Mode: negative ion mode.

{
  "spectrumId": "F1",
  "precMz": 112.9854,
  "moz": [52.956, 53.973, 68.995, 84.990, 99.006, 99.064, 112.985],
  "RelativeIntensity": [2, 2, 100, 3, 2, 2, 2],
  "ion": ["", "", "CF3-", "", "", "", "C2F3O2- (precursor)"]
}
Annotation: [M-H]- of C2HF3O2, probably Trifluoroacetic acid, O=C(O)C(F)(F)F. It comes off at 9.4 min. Energy setting: 35.
Structure candidates for C2HF3O2 [M-H]-, most likely first: 0.81 Trifluoroacetic acid, O=C(O)C(F)(F)F; 0.19 something else

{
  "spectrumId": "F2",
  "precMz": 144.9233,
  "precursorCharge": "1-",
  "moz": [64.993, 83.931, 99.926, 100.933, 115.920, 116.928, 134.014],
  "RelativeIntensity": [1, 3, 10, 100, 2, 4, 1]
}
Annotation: Reads as inorganic or metal-containing ion. It comes off at 9.5 min. Energy setting: 35.

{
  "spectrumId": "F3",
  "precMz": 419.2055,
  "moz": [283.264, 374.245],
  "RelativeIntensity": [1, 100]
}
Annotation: Tentative composition C21H32NaO7-. This ion alone may not settle the call. Some main peaks are unassigned, so the spectrum may be mixed. The spectrum may be mixed. It comes off at 9.5 min. Energy setting: 35.

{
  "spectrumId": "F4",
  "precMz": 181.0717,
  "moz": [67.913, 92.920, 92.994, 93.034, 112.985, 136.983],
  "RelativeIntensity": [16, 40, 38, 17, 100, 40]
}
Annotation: Tentative composition C6H13O6-. Some main peaks are unassigned, so the spectrum may be mixed. It comes off at 9.4 min. Energy setting: 35.

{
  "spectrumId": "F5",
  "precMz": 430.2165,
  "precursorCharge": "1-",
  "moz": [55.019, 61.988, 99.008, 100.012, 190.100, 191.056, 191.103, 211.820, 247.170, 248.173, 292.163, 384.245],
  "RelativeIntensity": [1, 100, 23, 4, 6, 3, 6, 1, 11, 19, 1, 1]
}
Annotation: Tentative composition C21H33O9-. What was isolated is the M+1 isotope of that ion. It comes off at 9.4 min. Energy setting: 35.

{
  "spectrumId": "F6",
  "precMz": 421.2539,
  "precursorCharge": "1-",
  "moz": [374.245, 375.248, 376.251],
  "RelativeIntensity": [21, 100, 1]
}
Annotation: The ion is C22H34N3O5-. What was isolated is the M+1 isotope of that ion. It comes off at 9.5 min. Energy setting: 35.

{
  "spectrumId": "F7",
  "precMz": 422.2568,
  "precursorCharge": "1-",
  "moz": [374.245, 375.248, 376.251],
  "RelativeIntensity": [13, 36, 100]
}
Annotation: Tentative composition C22H34N3O5-. What was isolated is the M+2 isotope of that ion. It comes off at 9.5 min. Energy setting: 35.

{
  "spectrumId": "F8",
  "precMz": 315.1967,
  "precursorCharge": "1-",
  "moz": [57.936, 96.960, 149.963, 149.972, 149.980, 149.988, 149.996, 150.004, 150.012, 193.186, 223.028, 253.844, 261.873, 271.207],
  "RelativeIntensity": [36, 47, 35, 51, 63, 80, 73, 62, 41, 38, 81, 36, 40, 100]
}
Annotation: Ion C20H27O3-, likely [M-H]- of C20H28O3; structure open. Some main peaks are unassigned, so the spectrum may be mixed. It comes off at 9.4 min. Energy setting: 35.

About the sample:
Organism: Homo sapiens
Mass spectrometer: Thermo Fusion Tribrid Orbitrap
Preparation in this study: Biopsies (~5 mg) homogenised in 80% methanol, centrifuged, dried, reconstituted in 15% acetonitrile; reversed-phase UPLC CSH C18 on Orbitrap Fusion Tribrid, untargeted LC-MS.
Material: colon biopsy
Clinical group: non-IBD control
Treatment: none (non-IBD control)
This injection: factor: Control; sample source: Biopsy
Title: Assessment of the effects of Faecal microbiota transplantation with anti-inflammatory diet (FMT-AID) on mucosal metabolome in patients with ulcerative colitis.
